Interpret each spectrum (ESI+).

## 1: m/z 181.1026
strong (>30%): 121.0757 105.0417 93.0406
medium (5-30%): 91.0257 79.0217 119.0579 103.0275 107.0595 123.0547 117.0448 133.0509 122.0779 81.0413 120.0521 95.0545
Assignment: No confident match or formula. RT 2.6 min.

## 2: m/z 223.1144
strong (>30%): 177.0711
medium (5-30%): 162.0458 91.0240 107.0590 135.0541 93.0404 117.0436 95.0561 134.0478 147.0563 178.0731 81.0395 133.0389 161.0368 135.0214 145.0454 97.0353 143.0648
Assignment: Mass differences fit C2H6O to 177.0711. RT 3.2 min.

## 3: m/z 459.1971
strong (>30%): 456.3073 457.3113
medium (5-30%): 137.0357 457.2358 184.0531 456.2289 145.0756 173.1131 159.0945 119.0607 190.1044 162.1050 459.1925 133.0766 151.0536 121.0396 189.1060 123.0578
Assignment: Fragments with one fitting formula: 119.0607 C7H7N2+. RT 3.2 min.

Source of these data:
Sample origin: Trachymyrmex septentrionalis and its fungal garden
Instrument: impact HD
Sample metadata: extract: dichloromethane:methanol 2:1; latitude and longitude as deposited: 39.92 N, 74.52 W; material: fungus garden
Study: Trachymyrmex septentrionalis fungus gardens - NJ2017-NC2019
